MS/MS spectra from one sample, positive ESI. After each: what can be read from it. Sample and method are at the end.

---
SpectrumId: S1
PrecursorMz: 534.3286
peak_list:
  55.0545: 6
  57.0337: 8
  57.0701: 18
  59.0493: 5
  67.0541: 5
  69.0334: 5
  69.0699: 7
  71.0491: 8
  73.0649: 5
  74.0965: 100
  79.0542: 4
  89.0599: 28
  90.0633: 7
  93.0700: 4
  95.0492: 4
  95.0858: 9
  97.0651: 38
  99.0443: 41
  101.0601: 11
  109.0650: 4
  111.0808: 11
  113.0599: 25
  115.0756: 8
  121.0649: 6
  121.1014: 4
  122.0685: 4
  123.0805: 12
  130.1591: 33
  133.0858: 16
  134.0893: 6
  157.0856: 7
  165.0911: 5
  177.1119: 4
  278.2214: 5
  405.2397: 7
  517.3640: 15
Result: Ion formula probably C26H48NO10+. Confidence 0.67. Observed at 7.3 min.
Peak assignments: 55.0545: C4H7+; 57.0337: C3H5O+; 57.0701: C4H9+; 59.0493: C3H7O+; 67.0541: C5H7+; 69.0334: C4H5O+; 69.0699: C5H9+; 71.0491: C4H7O+; 73.0649: C4H9O+; 79.0542: C6H7+; 89.0599: C4H9O2+; 93.0700: C7H9+; 95.0492: C6H7O+; 95.0858: C7H11+; 97.0651: C6H9O+; 99.0443: C5H7O2+; 101.0601: C5H9O2+; 111.0808: C7H11O+; 113.0599: C6H9O2+; 115.0756: C6H11O2+; 121.0649: C8H9O+; 123.0805: C8H11O+; 133.0858: C6H13O3+; 157.0856: C8H13O3+; 165.0911: C10H13O2+; 177.1119: C8H17O4+

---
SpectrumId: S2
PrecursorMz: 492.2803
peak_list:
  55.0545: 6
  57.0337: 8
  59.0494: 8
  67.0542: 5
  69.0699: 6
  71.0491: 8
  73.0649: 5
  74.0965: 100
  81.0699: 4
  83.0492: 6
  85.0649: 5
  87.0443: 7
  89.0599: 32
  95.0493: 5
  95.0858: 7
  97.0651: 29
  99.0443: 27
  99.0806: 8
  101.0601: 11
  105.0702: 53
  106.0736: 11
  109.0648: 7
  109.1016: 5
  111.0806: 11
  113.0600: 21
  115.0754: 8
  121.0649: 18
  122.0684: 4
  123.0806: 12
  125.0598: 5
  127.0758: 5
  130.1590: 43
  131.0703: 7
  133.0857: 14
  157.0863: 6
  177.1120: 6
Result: Small ions: 157.0863 C8H13O3+, 130.1590 C8H20N+, 127.0758 C7H11O2+, 105.0702 C8H9+, 101.0601 C5H9O2+, 97.0651 C6H9O+, 95.0858 C7H11+, 89.0599 C4H9O2+, 87.0443 C4H7O2+, 74.0965 C4H12N+, 69.0699 C5H9+, 59.0494 C3H7O+, 57.0337 C3H5O+, 55.0545 C4H7+. Candidate ion formulas, none certain: C23H42NO10+ 0.38. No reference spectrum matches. Observed at 6.8 min.

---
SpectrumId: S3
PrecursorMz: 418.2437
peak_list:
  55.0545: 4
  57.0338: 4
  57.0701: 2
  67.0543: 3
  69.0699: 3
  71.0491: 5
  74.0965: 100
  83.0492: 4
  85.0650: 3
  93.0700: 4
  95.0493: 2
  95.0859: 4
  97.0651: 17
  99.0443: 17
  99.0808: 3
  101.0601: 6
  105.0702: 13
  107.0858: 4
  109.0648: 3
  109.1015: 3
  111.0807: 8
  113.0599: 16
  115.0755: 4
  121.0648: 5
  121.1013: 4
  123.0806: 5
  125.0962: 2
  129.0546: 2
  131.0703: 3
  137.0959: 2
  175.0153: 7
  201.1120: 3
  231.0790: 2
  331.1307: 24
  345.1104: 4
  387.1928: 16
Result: Ion formula probably C20H36NO8+. This scan alone may not settle the call. Confidence 0.75. Observed at 6.8 min.
Peak assignments: 55.0545: C4H7+; 57.0338: C3H5O+; 71.0491: C4H7O+; 83.0492: C5H7O+; 95.0859: C7H11+; 97.0651: C6H9O+; 99.0443: C5H7O2+; 101.0601: C5H9O2+; 105.0702: C8H9+; 111.0807: C7H11O+; 113.0599: C6H9O2+; 121.0648: C8H9O+; 123.0806: C8H11O+

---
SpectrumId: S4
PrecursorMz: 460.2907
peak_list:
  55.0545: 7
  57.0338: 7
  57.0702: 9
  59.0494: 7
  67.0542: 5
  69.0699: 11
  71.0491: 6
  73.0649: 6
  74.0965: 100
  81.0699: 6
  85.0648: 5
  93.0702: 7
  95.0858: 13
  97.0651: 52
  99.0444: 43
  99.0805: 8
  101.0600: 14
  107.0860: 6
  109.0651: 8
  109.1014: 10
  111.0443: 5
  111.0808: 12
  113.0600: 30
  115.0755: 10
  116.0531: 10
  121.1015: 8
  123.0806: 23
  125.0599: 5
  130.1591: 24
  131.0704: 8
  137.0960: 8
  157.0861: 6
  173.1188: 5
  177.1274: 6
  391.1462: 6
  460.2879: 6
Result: Ion formula probably C23H42NO8+. This scan alone may not settle the call. Confidence 0.76. Observed at 7.2 min.
Peak assignments: 55.0545: C4H7+; 57.0338: C3H5O+; 57.0702: C4H9+; 59.0494: C3H7O+; 67.0542: C5H7+; 69.0699: C5H9+; 71.0491: C4H7O+; 73.0649: C4H9O+; 81.0699: C6H9+; 85.0648: C5H9O+; 93.0702: C7H9+; 95.0858: C7H11+; 97.0651: C6H9O+; 99.0444: C5H7O2+; 99.0805: C6H11O+; 101.0600: C5H9O2+; 107.0860: C8H11+; 109.0651: C7H9O+; 109.1014: C8H13+; 111.0443: C6H7O2+; 111.0808: C7H11O+; 113.0600: C6H9O2+; 115.0755: C6H11O2+; 121.1015: C9H13+; 123.0806: C8H11O+; 125.0599: C7H9O2+; 131.0704: C6H11O3+; 137.0960: C9H13O+; 157.0861: C8H13O3+; 177.1274: C12H17O+; 460.2879: precursor

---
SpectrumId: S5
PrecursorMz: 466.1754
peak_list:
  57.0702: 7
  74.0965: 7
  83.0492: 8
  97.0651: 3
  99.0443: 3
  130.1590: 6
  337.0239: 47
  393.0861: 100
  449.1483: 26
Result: Precursor loses NH3 to 449.1483. Small ions: 130.1590 C8H20N+, 74.0965 C4H12N+, 57.0702 C4H9+. Candidate ion formulas, none certain: C28H24N3O4+ 0.41. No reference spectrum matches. Observed at 6.8 min.

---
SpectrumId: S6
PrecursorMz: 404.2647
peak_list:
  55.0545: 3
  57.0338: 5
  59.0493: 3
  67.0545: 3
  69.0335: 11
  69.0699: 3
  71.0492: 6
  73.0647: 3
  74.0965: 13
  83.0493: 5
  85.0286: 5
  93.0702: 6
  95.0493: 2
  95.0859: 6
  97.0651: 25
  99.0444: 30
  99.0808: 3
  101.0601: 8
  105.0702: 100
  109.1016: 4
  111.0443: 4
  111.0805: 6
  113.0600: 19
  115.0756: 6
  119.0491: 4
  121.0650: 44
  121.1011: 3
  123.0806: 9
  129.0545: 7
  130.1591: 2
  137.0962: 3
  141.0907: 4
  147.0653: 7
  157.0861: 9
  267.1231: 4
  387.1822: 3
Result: Ion C20H38NO7+, likely [M+NH4]+ of C20H34O7; structure open. Confidence 0.82. Observed at 6.7 min.
Peak assignments: 57.0338: C3H5O+; 69.0335: C4H5O+; 71.0492: C4H7O+; 83.0493: C5H7O+; 85.0286: C4H5O2+; 93.0702: C7H9+; 95.0859: C7H11+; 97.0651: C6H9O+; 99.0444: C5H7O2+; 101.0601: C5H9O2+; 105.0702: C8H9+; 109.1016: C8H13+; 111.0443: C6H7O2+; 111.0805: C7H11O+; 113.0600: C6H9O2+; 115.0756: C6H11O2+; 121.0650: C8H9O+; 123.0806: C8H11O+; 129.0545: C6H9O3+; 141.0907: C8H13O2+; 147.0653: C6H11O4+; 157.0861: C8H13O3+

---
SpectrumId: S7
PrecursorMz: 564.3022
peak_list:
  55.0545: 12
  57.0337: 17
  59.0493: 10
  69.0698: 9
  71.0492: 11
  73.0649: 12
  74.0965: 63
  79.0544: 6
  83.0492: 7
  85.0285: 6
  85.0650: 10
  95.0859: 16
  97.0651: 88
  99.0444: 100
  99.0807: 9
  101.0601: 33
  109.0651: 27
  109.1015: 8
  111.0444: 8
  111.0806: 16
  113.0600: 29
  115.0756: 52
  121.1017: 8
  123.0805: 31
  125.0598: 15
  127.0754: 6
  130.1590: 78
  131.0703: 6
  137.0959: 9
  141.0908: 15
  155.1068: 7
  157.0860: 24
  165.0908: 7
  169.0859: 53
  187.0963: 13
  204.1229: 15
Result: Small ions: 130.1590 C8H20N+, 121.1017 C9H13+, 111.0444 C6H7O2+, 109.1015 C8H13+, 101.0601 C5H9O2+, 99.0444 C5H7O2+, 95.0859 C7H11+, 85.0285 C4H5O2+, 79.0544 C6H7+, 74.0965 C4H12N+, 69.0698 C5H9+, 59.0493 C3H7O+, 57.0337 C3H5O+, 55.0545 C4H7+. Candidate ion formulas, none certain: C26H46NO12+ 0.43. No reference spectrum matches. Observed at 6.8 min.

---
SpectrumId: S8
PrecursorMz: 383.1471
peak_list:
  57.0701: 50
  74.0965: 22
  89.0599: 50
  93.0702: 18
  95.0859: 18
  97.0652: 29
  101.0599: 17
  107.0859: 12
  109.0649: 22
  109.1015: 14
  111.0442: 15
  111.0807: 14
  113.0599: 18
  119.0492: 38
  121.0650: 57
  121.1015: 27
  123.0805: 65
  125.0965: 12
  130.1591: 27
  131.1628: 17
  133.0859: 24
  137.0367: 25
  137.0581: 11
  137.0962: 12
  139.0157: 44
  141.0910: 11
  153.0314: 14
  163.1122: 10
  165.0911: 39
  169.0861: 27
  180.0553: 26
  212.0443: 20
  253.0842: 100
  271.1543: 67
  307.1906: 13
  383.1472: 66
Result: Small ions: 163.1122 C11H15O+, 130.1591 C8H20N+, 125.0965 C8H13O+, 121.1015 C9H13+, 109.1015 C8H13+, 107.0859 C8H11+, 97.0652 C6H9O+, 95.0859 C7H11+, 93.0702 C7H9+, 89.0599 C4H9O2+, 74.0965 C4H12N+, 57.0701 C4H9+. Formula: undetermined. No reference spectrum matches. Observed at 6.6 min.

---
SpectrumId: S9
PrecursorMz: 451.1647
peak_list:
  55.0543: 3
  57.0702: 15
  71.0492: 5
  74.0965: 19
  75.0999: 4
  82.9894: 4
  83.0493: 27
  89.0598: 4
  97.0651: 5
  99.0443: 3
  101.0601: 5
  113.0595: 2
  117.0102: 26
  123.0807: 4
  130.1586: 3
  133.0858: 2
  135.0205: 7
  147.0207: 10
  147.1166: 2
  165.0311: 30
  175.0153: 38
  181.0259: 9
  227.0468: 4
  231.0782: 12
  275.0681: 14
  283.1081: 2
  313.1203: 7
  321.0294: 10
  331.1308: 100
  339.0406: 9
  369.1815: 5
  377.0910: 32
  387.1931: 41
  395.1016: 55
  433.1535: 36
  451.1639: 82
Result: Precursor loses H2O to 433.1535, C4H8 to 395.1016. Small ions: 101.0601 C5H9O2+, 74.0965 C4H12N+, 57.0702 C4H9+. Candidate ion formulas, none certain: C21H28N2O7P+ 0.36. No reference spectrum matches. Observed at 6.6 min.

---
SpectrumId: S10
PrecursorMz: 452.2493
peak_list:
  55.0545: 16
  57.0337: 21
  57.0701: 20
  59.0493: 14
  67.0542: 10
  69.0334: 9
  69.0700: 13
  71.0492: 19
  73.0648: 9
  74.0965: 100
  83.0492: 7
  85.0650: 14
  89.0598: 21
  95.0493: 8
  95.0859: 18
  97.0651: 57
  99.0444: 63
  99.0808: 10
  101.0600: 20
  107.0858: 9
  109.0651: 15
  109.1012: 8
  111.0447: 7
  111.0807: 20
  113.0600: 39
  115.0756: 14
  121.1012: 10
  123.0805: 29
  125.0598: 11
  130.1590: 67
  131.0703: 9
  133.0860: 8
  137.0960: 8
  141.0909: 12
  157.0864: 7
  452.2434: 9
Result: Candidate ion formulas, none certain: C20H38NO10+ 0.52. If C20H38NO10+: peaks explained: 157.0864 C8H13O3+, 141.0909 C8H13O2+, 137.0960 C9H13O+, 133.0860 C6H13O3+, 131.0703 C6H11O3+, 125.0598 C7H9O2+, 123.0805 C8H11O+, 121.1012 C9H13+, 115.0756 C6H11O2+, 113.0600 C6H9O2+, 111.0807 C7H11O+, 111.0447 C6H7O2+, 109.1012 C8H13+, 109.0651 C7H9O+, 107.0858 C8H11+, 101.0600 C5H9O2+, 99.0808 C6H11O+, 99.0444 C5H7O2+, 97.0651 C6H9O+, 95.0859 C7H11+, 95.0493 C6H7O+, 89.0598 C4H9O2+, 85.0650 C5H9O+, 83.0492 C5H7O+, 73.0648 C4H9O+, 71.0492 C4H7O+, 69.0700 C5H9+, 69.0334 C4H5O+, 67.0542 C5H7+, 59.0493 C3H7O+, 57.0701 C4H9+, 57.0337 C3H5O+, 55.0545 C4H7+. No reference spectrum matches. Observed at 6.8 min.

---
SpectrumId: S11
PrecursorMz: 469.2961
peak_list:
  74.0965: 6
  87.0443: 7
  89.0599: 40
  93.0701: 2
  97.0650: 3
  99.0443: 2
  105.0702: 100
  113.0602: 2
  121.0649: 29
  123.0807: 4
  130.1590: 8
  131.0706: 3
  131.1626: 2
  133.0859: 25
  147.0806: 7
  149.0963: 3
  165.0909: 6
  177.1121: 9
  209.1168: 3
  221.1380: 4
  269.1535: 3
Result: Small ions: 130.1590 C8H20N+, 105.0702 C8H9+, 89.0599 C4H9O2+, 87.0443 C4H7O2+, 74.0965 C4H12N+. Formula: undetermined. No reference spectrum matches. Observed at 6.9 min.

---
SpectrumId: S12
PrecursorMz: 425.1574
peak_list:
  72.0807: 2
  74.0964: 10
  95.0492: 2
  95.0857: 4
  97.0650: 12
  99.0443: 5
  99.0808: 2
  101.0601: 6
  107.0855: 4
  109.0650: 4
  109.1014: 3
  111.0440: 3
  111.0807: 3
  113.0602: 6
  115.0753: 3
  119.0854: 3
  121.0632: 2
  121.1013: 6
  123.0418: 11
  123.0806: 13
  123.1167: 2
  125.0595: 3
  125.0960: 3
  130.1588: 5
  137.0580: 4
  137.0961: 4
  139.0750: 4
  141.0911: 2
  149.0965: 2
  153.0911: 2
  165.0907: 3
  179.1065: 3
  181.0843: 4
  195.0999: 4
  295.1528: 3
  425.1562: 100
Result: Ion formula probably C22H26NaO7+. This ion alone may not settle the call. Confidence 0.78. Observed at 6.2 min.
Peak assignments: 95.0492: C6H7O+; 95.0857: C7H11+; 97.0650: C6H9O+; 99.0443: C5H7O2+; 99.0808: C6H11O+; 101.0601: C5H9O2+; 107.0855: C8H11+; 109.0650: C7H9O+; 109.1014: C8H13+; 111.0440: C6H7O2+; 111.0807: C7H11O+; 113.0602: C6H9O2+; 115.0753: C6H11O2+; 119.0854: C9H11+; 121.0632: C6H10NaO+; 121.1013: C9H13+; 123.0418: C5H8NaO2+; 123.0806: C8H11O+; 123.1167: C9H15+; 125.0595: C7H9O2+; 125.0960: C8H13O+; 137.0580: C6H10NaO2+; 137.0961: C9H13O+; 139.0750: C8H11O2+; 141.0911: C8H13O2+; 149.0965: C10H13O+; 153.0911: C9H13O2+; 165.0907: C10H13O2+; 179.1065: C11H15O2+; 181.0843: C8H14NaO3+; 195.0999: C9H16NaO3+; 425.1562: precursor

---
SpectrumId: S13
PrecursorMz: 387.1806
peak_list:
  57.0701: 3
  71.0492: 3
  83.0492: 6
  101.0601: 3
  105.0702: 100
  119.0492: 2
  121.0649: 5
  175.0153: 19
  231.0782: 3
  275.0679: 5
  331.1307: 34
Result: [M+H]+ of C22H26O6; best candidate, uncertain: Cc1ccc(C2OC3COC(c4ccc(C)cc4)OC3C(C(O)CO)O2)cc1. Confidence 0.50. Observed at 6.7 min.
Peak assignments: 83.0492: C5H7O+; 105.0702: C8H9+; 121.0649: C8H9O+
Ranked candidates for C22H26O6 [M+H]+: Cc1ccc(C2OC3COC(c4ccc(C)cc4)OC3C(C(O)CO)O2)cc1 (0.50); Cc1ccc(C2OCC(C(O)C(O)C3COC(c4ccc(C)cc4)O3)O2)cc1 (0.05); not listed (0.45)

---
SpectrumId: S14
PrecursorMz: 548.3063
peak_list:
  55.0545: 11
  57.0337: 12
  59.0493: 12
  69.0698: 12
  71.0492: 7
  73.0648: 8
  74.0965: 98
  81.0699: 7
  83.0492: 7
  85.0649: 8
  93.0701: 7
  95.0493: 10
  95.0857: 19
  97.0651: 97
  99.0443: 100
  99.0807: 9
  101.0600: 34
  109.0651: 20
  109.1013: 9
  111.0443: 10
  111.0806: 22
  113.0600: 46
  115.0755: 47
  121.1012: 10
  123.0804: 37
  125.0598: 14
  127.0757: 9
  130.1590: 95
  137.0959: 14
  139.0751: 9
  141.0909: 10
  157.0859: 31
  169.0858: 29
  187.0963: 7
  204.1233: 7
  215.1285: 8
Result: Ion formula probably C26H46NO11+. Confidence 0.52. Observed at 6.5 min.
Peak assignments: 55.0545: C4H7+; 57.0337: C3H5O+; 59.0493: C3H7O+; 69.0698: C5H9+; 71.0492: C4H7O+; 73.0648: C4H9O+; 81.0699: C6H9+; 83.0492: C5H7O+; 85.0649: C5H9O+; 93.0701: C7H9+; 95.0493: C6H7O+; 95.0857: C7H11+; 97.0651: C6H9O+; 99.0443: C5H7O2+; 99.0807: C6H11O+; 101.0600: C5H9O2+; 109.0651: C7H9O+; 109.1013: C8H13+; 111.0443: C6H7O2+; 111.0806: C7H11O+; 113.0600: C6H9O2+; 115.0755: C6H11O2+; 121.1012: C9H13+; 123.0804: C8H11O+; 125.0598: C7H9O2+; 127.0757: C7H11O2+; 137.0959: C9H13O+; 139.0751: C8H11O2+; 141.0909: C8H13O2+; 157.0859: C8H13O3+; 169.0858: C9H13O3+; 187.0963: C9H15O4+; 204.1233: C9H18NO4+; 215.1285: C11H19O4+

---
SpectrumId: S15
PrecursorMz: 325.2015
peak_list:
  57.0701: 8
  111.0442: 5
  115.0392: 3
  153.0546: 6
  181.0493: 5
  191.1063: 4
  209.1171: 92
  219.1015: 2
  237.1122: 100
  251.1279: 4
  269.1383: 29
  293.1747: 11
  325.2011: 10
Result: Ion C18H29O5+, likely [M+H]+ of C18H28O5; structure open. Confidence 0.84. Observed at 7.7 min.
Peak assignments: 57.0701: C4H9+; 111.0442: C6H7O2+; 153.0546: C8H9O3+; 181.0493: C9H9O4+; 209.1171: C12H17O3+; 237.1122: C13H17O4+ loss of C5H12O; 269.1383: C14H21O5+ loss of C4H8; 293.1747: C17H25O4+ loss of CH4O; 325.2011: precursor

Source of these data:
Species named by the depositors: Cyanobacteria
Mass spectrometer: Q Exactive
Study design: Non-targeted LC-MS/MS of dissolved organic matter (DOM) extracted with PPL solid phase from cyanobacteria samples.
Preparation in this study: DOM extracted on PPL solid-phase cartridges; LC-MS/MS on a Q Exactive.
Material: dissolved organic matter PPL extract
Extract: PPL solid phase extraction
Project: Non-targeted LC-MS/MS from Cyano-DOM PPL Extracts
